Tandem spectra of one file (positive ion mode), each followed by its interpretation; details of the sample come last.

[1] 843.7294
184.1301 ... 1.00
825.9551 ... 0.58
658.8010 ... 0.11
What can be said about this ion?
Best ion formula, uncertain: C49H100N2O6P+. This scan alone may not settle the call. Some main peaks are unassigned, so the spectrum may be mixed. Retention time: 67.0 min.

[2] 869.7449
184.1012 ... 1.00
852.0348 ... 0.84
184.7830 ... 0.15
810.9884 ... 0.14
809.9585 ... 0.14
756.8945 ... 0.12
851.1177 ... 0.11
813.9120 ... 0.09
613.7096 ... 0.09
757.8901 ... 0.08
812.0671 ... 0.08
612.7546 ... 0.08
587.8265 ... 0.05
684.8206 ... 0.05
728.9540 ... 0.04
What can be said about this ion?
Best ion formula, uncertain: C51H102N2O6P+. This scan alone may not settle the call. Retention time: 67.0 min.

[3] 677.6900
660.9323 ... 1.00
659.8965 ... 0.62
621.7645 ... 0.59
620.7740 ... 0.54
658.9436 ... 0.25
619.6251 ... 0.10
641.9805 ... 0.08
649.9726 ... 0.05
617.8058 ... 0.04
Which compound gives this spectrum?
Reads as inorganic or metal-containing ion. Estimated probability 0.65. Retention time: 67.0 min.

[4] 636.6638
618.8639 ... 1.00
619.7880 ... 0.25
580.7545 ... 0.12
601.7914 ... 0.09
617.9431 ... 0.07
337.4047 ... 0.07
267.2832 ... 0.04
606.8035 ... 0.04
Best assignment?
Composition C42H86NO2+; not identified further. This scan alone may not settle the call. Retention time: 67.1 min.

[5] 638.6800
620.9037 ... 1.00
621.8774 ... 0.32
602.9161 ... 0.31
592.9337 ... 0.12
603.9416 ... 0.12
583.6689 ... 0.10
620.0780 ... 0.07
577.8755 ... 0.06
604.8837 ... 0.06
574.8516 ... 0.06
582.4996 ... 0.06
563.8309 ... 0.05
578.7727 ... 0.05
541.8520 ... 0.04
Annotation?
Best ion formula, uncertain: C42H88NO2+. This scan alone may not settle the call. Retention time: 67.1 min.

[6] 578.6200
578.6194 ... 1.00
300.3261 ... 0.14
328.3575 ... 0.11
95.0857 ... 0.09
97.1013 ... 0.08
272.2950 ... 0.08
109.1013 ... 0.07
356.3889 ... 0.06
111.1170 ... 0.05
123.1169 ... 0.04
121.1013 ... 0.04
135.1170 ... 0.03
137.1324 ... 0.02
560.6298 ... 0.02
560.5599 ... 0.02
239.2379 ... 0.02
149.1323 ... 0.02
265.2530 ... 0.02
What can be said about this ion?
Formula candidates: C39H80NO+ 0.17. Low-mass fragments fit 149.1323 C11H17+, 137.1324 C10H17+, 135.1170 C10H15+, 123.1169 C9H15+, 121.1013 C9H13+, 111.1170 C8H15+, 109.1013 C8H13+, 97.1013 C7H13+, 95.0857 C7H11+. Retention time: 67.2 min.

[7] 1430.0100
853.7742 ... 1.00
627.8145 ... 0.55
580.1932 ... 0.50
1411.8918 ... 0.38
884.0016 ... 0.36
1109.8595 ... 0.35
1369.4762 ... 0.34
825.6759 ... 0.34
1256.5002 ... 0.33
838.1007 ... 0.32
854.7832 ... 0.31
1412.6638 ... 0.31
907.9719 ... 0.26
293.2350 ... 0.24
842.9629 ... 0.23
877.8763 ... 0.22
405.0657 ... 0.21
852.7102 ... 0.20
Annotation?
Best ion formula, uncertain: C79H147O17P2+. Another ion of the same compound would help confirm this. Some main peaks are unassigned, so the spectrum may be mixed. Retention time: 67.2 min.

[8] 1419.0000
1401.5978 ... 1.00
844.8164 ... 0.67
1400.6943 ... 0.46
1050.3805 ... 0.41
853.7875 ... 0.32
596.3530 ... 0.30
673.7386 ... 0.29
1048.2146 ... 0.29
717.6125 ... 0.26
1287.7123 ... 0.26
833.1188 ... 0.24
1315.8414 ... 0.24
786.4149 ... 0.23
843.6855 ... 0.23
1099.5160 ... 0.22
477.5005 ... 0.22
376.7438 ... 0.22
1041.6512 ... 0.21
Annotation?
Best ion formula, uncertain: C77H146NO17P2+. This scan alone may not settle the call. Some main peaks are unassigned, so the spectrum may be mixed. Retention time: 67.2 min.

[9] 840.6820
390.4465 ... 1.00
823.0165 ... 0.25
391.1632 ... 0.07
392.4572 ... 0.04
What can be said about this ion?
Best ion formula, uncertain: C49H95NO7P+. Some main peaks are unassigned, so the spectrum may be mixed. Retention time: 67.2 min.

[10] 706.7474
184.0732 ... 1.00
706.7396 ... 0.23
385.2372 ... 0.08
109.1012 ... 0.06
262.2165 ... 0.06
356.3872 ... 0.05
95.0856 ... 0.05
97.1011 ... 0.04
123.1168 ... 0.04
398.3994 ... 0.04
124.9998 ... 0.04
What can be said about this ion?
Low-mass fragments fit 109.1012 C8H13+, 95.0856 C7H11+. Retention time: 67.2 min.

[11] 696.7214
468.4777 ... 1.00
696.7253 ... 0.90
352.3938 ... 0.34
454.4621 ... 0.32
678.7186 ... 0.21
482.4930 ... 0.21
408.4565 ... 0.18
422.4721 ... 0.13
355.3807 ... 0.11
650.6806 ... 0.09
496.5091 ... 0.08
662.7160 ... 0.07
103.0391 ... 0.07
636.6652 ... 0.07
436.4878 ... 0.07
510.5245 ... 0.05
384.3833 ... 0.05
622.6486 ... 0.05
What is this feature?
Formula candidates: C45H94NO3+ 0.32. Low-mass fragments fit 103.0391 C4H7O3+. Retention time: 67.3 min.

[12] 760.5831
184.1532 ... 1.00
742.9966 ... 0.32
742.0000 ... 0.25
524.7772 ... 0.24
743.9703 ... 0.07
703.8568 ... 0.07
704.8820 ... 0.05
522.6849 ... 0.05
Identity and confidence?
Best ion formula, uncertain: C42H83NO8P+. This scan alone may not settle the call. Some main peaks are unassigned, so the spectrum may be mixed. Retention time: 67.3 min.

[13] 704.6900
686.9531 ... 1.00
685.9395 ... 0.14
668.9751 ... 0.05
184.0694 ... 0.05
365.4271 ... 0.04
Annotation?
Best ion formula, uncertain: C46H90NO3+. Another ion of the same compound would help confirm this. Retention time: 67.3 min.

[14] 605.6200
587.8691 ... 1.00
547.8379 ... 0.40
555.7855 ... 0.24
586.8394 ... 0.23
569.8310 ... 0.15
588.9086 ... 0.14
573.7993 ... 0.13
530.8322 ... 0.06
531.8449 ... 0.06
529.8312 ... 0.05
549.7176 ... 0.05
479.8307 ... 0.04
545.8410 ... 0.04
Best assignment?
Reads as inorganic or metal-containing ion. Estimated probability 0.65. Retention time: 67.3 min.

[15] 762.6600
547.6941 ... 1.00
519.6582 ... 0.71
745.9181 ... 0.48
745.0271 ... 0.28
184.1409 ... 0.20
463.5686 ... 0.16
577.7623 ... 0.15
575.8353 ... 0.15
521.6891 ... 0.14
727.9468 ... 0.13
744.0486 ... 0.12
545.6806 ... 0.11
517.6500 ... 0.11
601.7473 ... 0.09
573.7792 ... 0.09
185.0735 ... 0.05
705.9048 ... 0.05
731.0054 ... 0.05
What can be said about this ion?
Composition C47H88NO6+; not identified further. This scan alone may not settle the call. Some main peaks are unassigned, so the spectrum may be mixed. Retention time: 67.3 min.

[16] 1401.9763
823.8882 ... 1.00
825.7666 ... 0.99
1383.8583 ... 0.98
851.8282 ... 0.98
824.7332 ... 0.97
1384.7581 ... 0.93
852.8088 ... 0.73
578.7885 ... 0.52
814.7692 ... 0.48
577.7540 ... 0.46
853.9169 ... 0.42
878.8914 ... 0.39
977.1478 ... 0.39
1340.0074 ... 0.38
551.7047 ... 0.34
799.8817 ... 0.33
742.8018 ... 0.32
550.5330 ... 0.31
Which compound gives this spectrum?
Best ion formula, uncertain: C77H143O17P2+. Another ion of the same compound would help confirm this. Some main peaks are unassigned, so the spectrum may be mixed. Retention time: 67.3 min.

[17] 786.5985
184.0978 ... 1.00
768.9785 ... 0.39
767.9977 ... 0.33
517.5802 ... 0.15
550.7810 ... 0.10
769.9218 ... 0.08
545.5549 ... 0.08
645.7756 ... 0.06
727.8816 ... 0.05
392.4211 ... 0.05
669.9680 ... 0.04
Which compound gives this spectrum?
Best ion formula, uncertain: C44H85NO8P+. Estimated probability 0.68. Retention time: 67.3 min.
Peaks: m/z 184.0978 C9H14NO3+

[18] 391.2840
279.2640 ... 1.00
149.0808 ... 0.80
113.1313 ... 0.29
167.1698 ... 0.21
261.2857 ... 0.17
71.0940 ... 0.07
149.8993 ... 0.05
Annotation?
Best ion formula, uncertain: C24H39O4+. This scan alone may not settle the call. Retention time: 67.4 min.

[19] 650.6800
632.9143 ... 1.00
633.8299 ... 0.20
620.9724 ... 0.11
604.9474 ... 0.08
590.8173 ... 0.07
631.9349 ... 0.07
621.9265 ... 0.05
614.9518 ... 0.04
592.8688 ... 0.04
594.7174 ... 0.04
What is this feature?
Reads as inorganic or metal-containing ion. Estimated probability 0.65. Retention time: 67.4 min.

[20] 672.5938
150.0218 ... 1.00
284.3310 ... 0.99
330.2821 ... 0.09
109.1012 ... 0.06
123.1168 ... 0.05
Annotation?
Formula candidates: C40H82NO4S+ 0.20. Low-mass fragments fit 123.1168 C9H15+, 109.1012 C8H13+. Retention time: 67.4 min.

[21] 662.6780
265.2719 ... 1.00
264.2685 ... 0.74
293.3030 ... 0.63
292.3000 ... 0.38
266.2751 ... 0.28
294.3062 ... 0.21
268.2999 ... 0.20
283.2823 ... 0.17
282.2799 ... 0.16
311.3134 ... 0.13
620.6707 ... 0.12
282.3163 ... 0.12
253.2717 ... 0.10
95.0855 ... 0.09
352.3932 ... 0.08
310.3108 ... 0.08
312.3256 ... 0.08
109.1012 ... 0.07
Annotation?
Neutral losses: C2H2O to 620.6707. Low-mass fragments fit 109.1012 C8H13+, 95.0855 C7H11+. Retention time: 67.4 min.

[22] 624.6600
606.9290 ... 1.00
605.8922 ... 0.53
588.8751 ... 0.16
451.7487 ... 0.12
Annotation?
Reads as inorganic or metal-containing ion. Estimated probability 0.65. Retention time: 67.5 min.

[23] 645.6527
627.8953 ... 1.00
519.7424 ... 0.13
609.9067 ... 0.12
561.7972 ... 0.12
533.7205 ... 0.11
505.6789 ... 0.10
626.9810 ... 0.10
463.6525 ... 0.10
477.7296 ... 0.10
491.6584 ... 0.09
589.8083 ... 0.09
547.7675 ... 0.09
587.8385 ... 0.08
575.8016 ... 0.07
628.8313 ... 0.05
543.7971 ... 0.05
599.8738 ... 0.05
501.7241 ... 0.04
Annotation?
Reads as inorganic or metal-containing ion. Estimated probability 0.65. Retention time: 67.5 min.

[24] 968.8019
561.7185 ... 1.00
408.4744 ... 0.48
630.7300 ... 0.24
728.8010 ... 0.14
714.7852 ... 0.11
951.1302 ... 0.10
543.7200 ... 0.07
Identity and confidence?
Best ion formula, uncertain: C57H111NO8P+. This scan alone may not settle the call. Retention time: 67.5 min.

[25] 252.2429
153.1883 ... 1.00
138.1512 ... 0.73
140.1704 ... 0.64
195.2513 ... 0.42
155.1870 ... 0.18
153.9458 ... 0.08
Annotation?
Composition C15H30N3+; not identified further. This scan alone may not settle the call. Some main peaks are unassigned, so the spectrum may be mixed. Retention time: 67.5 min.

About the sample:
Species: Homo sapiens
Acquired on: LTQ Orbitrap Velos
Time: 24 h
Material: primary human airway epithelial cells
Method: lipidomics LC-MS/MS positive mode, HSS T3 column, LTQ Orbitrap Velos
Treatment: icMERS-CoV infection
Title: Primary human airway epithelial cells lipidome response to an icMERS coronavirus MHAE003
